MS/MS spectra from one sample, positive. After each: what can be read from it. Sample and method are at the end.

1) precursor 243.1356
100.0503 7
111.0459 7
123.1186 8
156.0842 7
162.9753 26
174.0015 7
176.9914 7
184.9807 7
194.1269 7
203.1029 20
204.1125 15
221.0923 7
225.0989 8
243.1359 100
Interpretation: Best ion formula, uncertain: C14H20NaO2+. This ion alone may not settle the call. It comes off at 261 s.

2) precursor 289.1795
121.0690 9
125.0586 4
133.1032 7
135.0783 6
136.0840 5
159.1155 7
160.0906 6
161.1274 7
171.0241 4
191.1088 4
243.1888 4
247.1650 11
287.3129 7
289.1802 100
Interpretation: Best ion formula, uncertain: C18H25O3+. It comes off at 399 s.

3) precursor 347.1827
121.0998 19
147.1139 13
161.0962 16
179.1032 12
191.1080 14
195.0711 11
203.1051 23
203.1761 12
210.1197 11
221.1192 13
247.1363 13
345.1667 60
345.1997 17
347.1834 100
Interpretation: Best ion formula, uncertain: C18H28NaO5+. This ion alone may not settle the call. It comes off at 226 s.

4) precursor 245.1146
101.0042 5
102.1355 5
140.1461 9
151.0114 6
155.0169 6
159.1176 6 C12H15+ (CH3NaO3 lost)
161.0925 9 C9H14NaO+ (C4H4O2 lost)
167.0470 5
203.1043 100 C11H16NaO2+ (C2H2O lost)
204.1083 41
209.0535 5
221.1149 18
243.0945 6
245.1147 88 C13H18NaO3+ precursor
Interpretation: Best ion formula, uncertain: C13H18NaO3+. It comes off at 227 s.

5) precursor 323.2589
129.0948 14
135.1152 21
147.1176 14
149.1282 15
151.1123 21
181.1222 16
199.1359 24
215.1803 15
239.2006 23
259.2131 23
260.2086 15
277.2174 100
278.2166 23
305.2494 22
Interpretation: Best ion formula, uncertain: C20H35O3+. It comes off at 493 s.

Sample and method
Species: Cyanobacteria
Instrument: maXis
Preparation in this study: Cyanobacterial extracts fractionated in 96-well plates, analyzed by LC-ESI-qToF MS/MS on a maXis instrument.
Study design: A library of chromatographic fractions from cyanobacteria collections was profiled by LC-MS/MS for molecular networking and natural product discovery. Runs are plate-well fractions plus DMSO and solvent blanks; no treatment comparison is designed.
Method: LC-ESI-qToF MS/MS, maXis
Dataset: Cyanobacteria
Repository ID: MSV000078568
